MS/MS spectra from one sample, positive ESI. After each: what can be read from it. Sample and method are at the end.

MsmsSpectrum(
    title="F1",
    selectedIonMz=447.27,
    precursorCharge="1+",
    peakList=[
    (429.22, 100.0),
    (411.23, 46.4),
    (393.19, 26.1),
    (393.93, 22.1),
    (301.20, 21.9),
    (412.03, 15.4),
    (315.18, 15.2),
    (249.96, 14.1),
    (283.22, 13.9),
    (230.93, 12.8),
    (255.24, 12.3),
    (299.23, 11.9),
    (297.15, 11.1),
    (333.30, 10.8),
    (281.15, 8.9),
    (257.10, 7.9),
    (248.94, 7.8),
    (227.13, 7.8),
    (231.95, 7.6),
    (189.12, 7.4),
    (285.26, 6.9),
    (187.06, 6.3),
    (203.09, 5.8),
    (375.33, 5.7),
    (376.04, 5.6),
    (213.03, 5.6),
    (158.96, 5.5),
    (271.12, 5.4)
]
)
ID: Ion formula probably C26H39O6+. The call may need more than this one scan. Retention 57.4 min. CE 35.

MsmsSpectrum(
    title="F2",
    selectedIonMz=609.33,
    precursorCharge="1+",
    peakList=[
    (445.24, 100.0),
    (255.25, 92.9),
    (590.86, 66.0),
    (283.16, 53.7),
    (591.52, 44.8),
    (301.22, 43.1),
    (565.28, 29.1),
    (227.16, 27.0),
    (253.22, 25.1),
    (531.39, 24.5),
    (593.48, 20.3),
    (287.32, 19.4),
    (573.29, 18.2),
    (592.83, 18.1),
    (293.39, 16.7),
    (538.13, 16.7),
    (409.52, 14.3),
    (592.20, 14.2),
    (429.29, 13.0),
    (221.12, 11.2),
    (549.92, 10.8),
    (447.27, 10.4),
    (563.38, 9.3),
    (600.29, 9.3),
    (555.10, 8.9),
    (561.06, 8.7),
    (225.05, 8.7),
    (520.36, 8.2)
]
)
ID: Ion formula probably C33H45N4O7+. The call may need more than this one scan. Retention 54.3 min. CE 35.

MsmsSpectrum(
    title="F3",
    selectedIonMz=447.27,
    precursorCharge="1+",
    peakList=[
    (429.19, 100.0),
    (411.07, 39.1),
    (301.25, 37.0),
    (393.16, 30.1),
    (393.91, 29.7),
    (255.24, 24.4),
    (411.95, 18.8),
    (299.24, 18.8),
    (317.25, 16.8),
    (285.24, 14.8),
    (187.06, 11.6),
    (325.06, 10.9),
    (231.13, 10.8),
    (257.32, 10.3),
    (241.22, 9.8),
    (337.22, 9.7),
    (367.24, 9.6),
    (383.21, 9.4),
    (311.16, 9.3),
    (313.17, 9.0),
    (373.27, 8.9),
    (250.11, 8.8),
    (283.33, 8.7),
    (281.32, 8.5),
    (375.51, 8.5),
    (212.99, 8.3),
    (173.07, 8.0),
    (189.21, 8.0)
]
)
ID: Ion formula probably C26H39O6+. The call may need more than this one scan. Retention 59.3 min. CE 35.

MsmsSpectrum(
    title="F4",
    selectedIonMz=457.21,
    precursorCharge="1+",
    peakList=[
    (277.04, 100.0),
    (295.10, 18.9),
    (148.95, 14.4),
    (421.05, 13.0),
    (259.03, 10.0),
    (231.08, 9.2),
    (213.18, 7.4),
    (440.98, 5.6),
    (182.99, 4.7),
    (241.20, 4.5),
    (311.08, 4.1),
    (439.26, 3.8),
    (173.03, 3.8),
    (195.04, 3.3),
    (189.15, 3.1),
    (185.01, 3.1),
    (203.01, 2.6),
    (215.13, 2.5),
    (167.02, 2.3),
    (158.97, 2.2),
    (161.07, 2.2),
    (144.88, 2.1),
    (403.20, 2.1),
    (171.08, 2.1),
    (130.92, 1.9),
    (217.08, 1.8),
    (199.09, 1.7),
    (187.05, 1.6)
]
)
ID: Ion formula probably C22H33O10+. The call may need more than this one scan. Retention 57.9 min. CE 35.

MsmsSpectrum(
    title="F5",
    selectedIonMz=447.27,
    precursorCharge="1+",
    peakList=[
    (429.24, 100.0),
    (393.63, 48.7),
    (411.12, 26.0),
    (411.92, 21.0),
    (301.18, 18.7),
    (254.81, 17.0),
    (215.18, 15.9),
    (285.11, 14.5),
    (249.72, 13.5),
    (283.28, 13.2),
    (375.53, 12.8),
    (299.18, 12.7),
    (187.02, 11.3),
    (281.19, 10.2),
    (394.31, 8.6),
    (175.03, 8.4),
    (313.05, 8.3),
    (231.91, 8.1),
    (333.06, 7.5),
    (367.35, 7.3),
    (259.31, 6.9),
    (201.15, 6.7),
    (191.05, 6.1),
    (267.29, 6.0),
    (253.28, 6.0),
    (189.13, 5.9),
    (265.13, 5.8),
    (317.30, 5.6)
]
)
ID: Ion formula probably C26H39O6+. The call may need more than this one scan. Retention 58.1 min. CE 35.

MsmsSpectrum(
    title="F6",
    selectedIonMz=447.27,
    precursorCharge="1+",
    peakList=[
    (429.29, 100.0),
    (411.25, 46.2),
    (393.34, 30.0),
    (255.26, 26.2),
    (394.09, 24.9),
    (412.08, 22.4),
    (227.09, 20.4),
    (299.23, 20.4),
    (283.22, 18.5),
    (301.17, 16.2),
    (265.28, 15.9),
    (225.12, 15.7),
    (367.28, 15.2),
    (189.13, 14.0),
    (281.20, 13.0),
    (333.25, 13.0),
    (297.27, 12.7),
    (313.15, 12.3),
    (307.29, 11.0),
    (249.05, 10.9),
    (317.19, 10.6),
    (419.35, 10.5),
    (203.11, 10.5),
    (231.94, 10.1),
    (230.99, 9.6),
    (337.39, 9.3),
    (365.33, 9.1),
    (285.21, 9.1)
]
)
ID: Ion formula probably C26H39O6+. The call may need more than this one scan. Retention 58.5 min. CE 35.

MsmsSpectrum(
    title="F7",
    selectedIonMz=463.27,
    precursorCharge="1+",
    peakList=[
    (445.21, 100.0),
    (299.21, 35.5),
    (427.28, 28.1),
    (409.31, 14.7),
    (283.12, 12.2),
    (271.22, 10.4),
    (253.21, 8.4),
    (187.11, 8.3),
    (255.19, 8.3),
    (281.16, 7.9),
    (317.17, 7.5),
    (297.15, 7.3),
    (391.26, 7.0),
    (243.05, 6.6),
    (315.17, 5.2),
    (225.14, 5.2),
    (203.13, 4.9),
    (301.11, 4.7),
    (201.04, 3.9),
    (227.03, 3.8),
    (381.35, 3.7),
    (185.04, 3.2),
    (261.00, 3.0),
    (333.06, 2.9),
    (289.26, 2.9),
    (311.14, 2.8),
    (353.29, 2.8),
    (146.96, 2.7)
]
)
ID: Ion formula probably C21H44NaO7S+. The call may need more than this one scan. Retention 55.1 min. CE 35.

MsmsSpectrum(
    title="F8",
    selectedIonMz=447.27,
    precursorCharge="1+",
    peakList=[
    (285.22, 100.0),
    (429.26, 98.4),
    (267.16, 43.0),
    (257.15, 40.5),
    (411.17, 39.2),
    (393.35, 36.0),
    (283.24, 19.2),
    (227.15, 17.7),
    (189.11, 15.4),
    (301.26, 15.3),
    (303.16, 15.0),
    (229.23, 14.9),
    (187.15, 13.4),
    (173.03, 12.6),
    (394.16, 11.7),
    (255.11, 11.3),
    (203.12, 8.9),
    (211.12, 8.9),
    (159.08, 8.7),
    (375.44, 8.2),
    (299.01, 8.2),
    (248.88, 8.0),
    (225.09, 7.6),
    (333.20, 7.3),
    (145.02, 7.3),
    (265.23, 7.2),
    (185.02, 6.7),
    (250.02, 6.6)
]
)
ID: Ion formula probably C26H39O6+. The call may need more than this one scan. Retention 55.6 min. CE 35.

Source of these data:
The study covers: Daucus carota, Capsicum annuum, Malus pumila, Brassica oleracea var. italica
Acquired on: LTQ-FT (Thermo Fisher Scientific)
Sample metadata: tissue: fruit; isolate: KDRI2022_SE62_KP009; organism: Capsicum annuum
Project: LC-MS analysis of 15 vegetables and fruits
